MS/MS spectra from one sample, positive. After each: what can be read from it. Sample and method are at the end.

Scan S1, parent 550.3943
75.0497: 6
95.0828: 6
133.0850: 18 (C6H13O3+)
135.1162: 25 (C10H15+)
142.9332: 8
147.0643: 14 (C6H11O4+)
153.1263: 41 (C10H17O+)
154.1304: 9
163.1476: 10 (C12H19+)
171.1052: 6
171.1370: 35 (C10H19O2+)
181.1545: 18
182.1621: 7
189.1492: 19
199.1693: 62 (C12H23O2+)
200.1745: 7
217.1808: 21 (C15H23N+•)
218.1852: 7
227.2050: 6
255.2320: 100 (C16H31O2+)
310.2560: 6
357.1898: 7
369.2993: 12 (C22H41O4+)
387.3112: 79
388.3210: 19 (C25H42NO2+)
389.3112: 6
409.2896: 6
537.3996: 12
Tentative composition C28H56NO9+. (p = 0.86). RT 414 s.

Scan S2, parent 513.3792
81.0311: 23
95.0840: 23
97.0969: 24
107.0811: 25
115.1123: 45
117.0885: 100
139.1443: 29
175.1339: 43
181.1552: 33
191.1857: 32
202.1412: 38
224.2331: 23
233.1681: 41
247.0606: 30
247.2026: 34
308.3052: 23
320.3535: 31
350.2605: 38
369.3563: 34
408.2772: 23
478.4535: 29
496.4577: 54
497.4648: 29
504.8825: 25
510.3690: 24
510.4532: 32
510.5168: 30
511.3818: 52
Fragments with one fitting formula: 107.0811 C3H11N2O2+. No confident formula. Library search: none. RT 512 s.

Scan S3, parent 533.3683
83.0853: 11 (C6H11+)
85.1008: 9 (C6H13+)
93.0694: 5 (C7H9+)
97.0637: 8 (C6H9O+)
123.1154: 5
135.1167: 33 (C10H15+)
136.1200: 7
139.1121: 6 (C9H15O+)
153.1266: 84 (C10H17O+)
154.1315: 10
163.1478: 43 (C12H19+)
164.1531: 12
171.1380: 100 (C10H19O2+)
172.1415: 9
181.1584: 54 (C12H21O+)
182.1604: 16
189.1477: 43 (C10H21O3+)
199.1689: 97 (C12H23O2+)
200.1749: 15
217.1794: 30 (C12H25O3+)
255.2327: 18
322.2191: 5
351.2930: 10
369.3006: 30 (C22H41O4+)
387.3086: 38 (C22H43O5+)
388.3126: 6
530.3557: 8
531.3757: 18
[M+H]+ of C28H52O9; a weak lead is CCCCCCCCCC(CC(=O)OC(CCCCCCC)CC(=O)O)OC1OC(C)C(O)C(O)C1O or something close to it. Class: Fatty Acyls. (p = 0.52). RT 413 s.
Chance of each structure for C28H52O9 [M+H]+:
  0.26 CCCCCCCCCC(CC(=O)OC(CCCCCCC)CC(=O)O)OC1OC(C)C(O)C(O)C1O
  0.18 CCCCCCCCCC(CC(=O)O)OC(=O)CC(CCCCCCC)OC1OC(C)C(O)C(O)C1O
  0.56 not listed

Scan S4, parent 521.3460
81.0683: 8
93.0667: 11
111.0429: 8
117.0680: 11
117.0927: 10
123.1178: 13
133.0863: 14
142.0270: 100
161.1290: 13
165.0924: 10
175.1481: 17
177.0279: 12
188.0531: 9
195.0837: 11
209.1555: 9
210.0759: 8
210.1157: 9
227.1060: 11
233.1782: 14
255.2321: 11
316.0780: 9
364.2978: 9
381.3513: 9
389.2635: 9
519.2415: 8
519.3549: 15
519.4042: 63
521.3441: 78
Fragments with one fitting formula: 133.0863 C6H13O3+. No confident formula. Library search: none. RT 404 s.

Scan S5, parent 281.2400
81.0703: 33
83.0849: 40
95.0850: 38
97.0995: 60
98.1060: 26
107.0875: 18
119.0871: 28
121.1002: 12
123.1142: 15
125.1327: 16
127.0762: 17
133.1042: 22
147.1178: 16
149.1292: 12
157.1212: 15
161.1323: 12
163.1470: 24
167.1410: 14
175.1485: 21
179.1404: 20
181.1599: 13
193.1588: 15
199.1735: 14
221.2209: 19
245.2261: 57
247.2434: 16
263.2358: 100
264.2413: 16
Fragments with one fitting formula: 81.0703 C6H9+. No confident formula. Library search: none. RT 439 s.

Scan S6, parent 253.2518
81.0691: 14 (C6H9+)
83.0849: 5 (C6H11+)
85.0615: 4
95.0846: 15 (C7H11+)
99.0820: 3
109.1012: 5 (C8H13+)
111.1153: 6
123.1158: 6 (C9H15+)
125.1323: 3 (C9H17+)
127.1103: 6
137.1253: 5
139.1397: 3
141.1265: 74 (C9H17O+)
142.1333: 11
169.1553: 6
179.1740: 3
193.1938: 6 (C14H25+ (loss of C3H8O))
234.1898: 3
235.1250: 6
235.2412: 23 (C17H31+ (loss of H2O))
253.2505: 100 (precursor)
Ion C17H33O+, likely [M+H]+ of C17H32O; structure open. (p = 0.87). RT 466 s.

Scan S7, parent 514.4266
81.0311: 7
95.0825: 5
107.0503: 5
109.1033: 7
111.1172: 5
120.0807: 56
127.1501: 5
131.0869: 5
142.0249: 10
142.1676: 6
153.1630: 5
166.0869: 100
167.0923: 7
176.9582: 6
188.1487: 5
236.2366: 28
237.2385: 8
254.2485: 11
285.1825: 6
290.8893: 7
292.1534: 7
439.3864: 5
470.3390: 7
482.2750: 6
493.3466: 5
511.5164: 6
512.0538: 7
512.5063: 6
The ion is C33H56NO3+. A better scan would help confirm this. RT 539 s.

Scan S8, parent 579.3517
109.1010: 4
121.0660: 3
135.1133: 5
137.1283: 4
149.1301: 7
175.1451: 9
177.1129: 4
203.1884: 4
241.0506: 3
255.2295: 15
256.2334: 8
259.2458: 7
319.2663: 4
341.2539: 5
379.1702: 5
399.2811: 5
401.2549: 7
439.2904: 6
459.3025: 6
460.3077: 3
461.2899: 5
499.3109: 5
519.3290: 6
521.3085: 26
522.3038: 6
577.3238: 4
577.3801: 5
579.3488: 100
Precursor loses C2H4O2 to 519.3290. Fragments with one fitting formula: 109.1010 C8H13+. No confident formula. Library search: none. RT 412 s.

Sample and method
Source: Homo sapiens
Mass spectrometer: maXis impact HD
Extract: 90% ethanol-water
Material: stool (fecal swab)
Method: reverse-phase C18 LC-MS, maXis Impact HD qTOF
Dataset: American Gut Phase 1 - Metabolomics
